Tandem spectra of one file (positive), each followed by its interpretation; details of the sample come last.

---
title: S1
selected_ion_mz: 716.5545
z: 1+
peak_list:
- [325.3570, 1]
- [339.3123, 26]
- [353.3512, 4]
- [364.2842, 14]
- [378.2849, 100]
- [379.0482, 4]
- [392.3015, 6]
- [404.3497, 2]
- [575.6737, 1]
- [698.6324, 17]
Best ion formula, uncertain: C40H79NO7P+. Eluted at 3512 s.

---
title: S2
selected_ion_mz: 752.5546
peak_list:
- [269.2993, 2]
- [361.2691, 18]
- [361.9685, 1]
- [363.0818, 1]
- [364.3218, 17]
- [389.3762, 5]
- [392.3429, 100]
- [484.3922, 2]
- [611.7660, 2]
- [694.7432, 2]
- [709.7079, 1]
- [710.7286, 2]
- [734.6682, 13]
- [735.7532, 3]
Best ion formula, uncertain: C43H79NO7P+. Estimated probability 0.71. Eluted at 3514 s.
Assigned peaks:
389.3762: C27H49O+

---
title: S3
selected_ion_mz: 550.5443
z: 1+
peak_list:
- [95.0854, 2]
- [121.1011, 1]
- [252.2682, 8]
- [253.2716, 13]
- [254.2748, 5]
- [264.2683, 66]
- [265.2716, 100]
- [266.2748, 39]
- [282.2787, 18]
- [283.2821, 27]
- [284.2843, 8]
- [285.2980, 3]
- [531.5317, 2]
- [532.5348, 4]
Ion formula C36H70NO2+; adduct and structure open. The selected precursor is its M+2 isotope peak. Eluted at 3503 s.

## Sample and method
Species: Mus musculus
MS platform: LTQ Orbitrap Velos
Study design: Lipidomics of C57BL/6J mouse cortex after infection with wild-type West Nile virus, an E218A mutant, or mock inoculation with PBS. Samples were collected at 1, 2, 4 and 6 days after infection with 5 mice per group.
Sample: method: LC-MS/MS lipidomics, positive mode, C18 150 mm; treatment: mock (PBS); strain: C57BL/6J; time: 6 days; extract: MPLEx chloroform/methanol, lipid phase; material: brain cortex
Title: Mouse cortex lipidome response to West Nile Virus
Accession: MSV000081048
